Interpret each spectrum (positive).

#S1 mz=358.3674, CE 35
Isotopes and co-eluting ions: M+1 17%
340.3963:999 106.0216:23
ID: Best ion formula, uncertain: C22H48NO2+. Some main peaks are unassigned, so the spectrum may be mixed. Retention time: 631 s.

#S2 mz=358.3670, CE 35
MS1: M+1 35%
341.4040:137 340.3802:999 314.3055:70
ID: Best ion formula, uncertain: C22H48NO2+. This scan alone may not settle the call. Some main peaks are unassigned, so the spectrum may be mixed. Retention time: 634 s.

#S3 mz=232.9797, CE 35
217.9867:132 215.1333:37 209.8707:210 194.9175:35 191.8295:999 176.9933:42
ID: Likely inorganic or metal-containing ion. Retention time: 634 s.

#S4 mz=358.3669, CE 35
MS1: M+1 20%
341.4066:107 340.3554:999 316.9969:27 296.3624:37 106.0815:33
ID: Best ion formula, uncertain: C22H48NO2+. This scan alone may not settle the call. Retention time: 636 s.

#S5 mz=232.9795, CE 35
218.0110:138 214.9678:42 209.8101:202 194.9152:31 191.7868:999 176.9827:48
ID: Likely inorganic or metal-containing ion. Retention time: 637 s.

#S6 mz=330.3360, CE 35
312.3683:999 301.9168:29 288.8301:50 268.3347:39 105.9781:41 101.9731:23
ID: Best ion formula, uncertain: C20H44NO2+. Some main peaks are unassigned, so the spectrum may be mixed. Retention time: 642 s.

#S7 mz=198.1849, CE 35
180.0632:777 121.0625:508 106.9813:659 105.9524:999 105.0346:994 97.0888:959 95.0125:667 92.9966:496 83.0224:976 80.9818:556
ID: Best ion formula, uncertain: C12H24NO+. Some main peaks are unassigned, so the spectrum may be mixed. Retention time: 646 s.

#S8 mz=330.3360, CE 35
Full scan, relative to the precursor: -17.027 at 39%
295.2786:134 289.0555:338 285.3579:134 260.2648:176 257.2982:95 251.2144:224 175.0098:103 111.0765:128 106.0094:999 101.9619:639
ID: Best ion formula, uncertain: C20H44NO2+. Some main peaks are unassigned, so the spectrum may be mixed. Retention time: 646 s.

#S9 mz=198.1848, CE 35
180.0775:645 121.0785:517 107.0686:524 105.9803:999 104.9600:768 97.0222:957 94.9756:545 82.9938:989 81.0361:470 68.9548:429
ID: Best ion formula, uncertain: C12H24NO+. This scan alone may not settle the call. Some main peaks are unassigned, so the spectrum may be mixed. Retention time: 647 s.

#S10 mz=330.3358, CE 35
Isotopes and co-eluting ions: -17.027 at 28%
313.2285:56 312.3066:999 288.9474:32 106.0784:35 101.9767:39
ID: Best ion formula, uncertain: C20H44NO2+. Some main peaks are unassigned, so the spectrum may be mixed. Retention time: 647 s.

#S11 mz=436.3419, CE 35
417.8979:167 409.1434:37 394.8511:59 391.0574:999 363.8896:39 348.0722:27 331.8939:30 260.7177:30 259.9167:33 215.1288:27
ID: Best ion formula, uncertain: C26H46NO4+. Some main peaks are unassigned, so the spectrum may be mixed. Retention time: 648 s.

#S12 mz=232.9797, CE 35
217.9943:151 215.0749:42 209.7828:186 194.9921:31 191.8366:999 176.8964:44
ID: Likely inorganic or metal-containing ion. Retention time: 657 s.

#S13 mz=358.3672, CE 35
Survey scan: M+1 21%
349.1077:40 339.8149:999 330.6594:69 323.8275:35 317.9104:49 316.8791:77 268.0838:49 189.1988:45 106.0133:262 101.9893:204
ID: Best ion formula, uncertain: C22H48NO2+. Some main peaks are unassigned, so the spectrum may be mixed. Retention time: 661 s.

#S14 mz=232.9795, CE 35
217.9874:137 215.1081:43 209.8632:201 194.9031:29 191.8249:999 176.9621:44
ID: Likely inorganic or metal-containing ion. This scan alone may not settle the call. Retention time: 662 s.

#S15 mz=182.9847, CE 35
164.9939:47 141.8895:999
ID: Likely inorganic or metal-containing ion. The spectrum may be mixed. Retention time: 666 s.

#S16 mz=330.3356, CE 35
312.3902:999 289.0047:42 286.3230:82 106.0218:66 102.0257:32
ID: Ion formula C20H44NO2+; adduct and structure open. This scan alone may not settle the call. Some main peaks are unassigned, so the spectrum may be mixed. Retention time: 673 s.

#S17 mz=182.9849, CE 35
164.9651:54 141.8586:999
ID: Likely inorganic or metal-containing ion. Retention time: 673 s.

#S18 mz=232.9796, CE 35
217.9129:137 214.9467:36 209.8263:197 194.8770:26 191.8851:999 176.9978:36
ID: Likely inorganic or metal-containing ion. This scan alone may not settle the call. Retention time: 684 s.

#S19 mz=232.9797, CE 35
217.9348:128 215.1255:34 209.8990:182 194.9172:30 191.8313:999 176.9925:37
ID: Likely inorganic or metal-containing ion. Retention time: 687 s.

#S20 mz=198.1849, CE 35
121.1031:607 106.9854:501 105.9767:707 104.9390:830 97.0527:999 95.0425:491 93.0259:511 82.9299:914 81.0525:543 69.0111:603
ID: Best ion formula, uncertain: C12H24NO+. Some main peaks are unassigned, so the spectrum may be mixed. The spectrum may be mixed. Retention time: 695 s.

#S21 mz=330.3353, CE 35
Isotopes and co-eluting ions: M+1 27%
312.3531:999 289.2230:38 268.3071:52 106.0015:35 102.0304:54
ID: Ion formula C20H44NO2+; adduct and structure open. This scan alone may not settle the call. Some main peaks are unassigned, so the spectrum may be mixed. Retention time: 695 s.

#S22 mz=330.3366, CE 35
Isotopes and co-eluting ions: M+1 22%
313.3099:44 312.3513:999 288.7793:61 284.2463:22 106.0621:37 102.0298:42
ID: Ion formula C20H44NO2+; adduct and structure open. Some main peaks are unassigned, so the spectrum may be mixed. Retention time: 698 s.

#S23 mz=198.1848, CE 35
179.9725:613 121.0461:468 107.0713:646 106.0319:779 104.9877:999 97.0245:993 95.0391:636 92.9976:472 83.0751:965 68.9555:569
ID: Best ion formula, uncertain: C12H24NO+. Some main peaks are unassigned, so the spectrum may be mixed. Retention time: 699 s.

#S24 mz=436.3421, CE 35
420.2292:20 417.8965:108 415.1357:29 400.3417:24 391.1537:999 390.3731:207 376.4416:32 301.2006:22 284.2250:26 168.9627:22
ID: Best ion formula, uncertain: C26H46NO4+. Some main peaks are unassigned, so the spectrum may be mixed. Retention time: 702 s.

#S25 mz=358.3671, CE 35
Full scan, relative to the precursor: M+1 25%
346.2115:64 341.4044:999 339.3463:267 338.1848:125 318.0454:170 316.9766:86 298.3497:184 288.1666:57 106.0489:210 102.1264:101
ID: Best ion formula, uncertain: C22H48NO2+. This scan alone may not settle the call. Some main peaks are unassigned, so the spectrum may be mixed. Retention time: 706 s.

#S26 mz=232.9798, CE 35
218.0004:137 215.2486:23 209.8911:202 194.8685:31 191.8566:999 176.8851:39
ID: Likely inorganic or metal-containing ion. Retention time: 709 s.

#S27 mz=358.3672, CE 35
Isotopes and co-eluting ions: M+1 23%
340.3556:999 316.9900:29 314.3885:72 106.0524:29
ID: Best ion formula, uncertain: C22H48NO2+. Retention time: 711 s.

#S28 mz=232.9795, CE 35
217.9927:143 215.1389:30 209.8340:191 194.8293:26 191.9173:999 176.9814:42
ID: Likely inorganic or metal-containing ion. Retention time: 712 s.

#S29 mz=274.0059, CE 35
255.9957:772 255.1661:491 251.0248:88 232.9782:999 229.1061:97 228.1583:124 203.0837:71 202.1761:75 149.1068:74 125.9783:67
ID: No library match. No confident formula. Precursor loses H2O to 255.9957. The spectrum may be mixed. Retention time: 716 s.

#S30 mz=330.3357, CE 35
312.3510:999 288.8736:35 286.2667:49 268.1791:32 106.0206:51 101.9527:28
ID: Best ion formula, uncertain: C20H44NO2+. Some main peaks are unassigned, so the spectrum may be mixed. Retention time: 718 s.

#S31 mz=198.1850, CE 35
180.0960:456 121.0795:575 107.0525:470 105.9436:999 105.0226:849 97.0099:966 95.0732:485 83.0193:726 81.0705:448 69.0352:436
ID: Best ion formula, uncertain: C12H24NO+. Some main peaks are unassigned, so the spectrum may be mixed. Retention time: 724 s.

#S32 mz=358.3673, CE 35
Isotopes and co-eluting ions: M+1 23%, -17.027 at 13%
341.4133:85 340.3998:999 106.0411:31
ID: Best ion formula, uncertain: C22H48NO2+. Some main peaks are unassigned, so the spectrum may be mixed. Retention time: 731 s.

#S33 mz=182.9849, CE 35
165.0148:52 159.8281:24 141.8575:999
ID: Likely inorganic or metal-containing ion. The spectrum may be mixed. Retention time: 735 s.

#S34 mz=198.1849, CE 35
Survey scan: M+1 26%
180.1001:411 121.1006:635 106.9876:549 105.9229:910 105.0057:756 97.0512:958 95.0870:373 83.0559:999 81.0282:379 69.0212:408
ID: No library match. No confident formula. Retention time: 745 s.

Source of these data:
Mass spectrometer: LTQ-FT (Thermo Fisher Scientific)
Run details: blank or medium control
Title: LC-MS analysis of parsley
Repository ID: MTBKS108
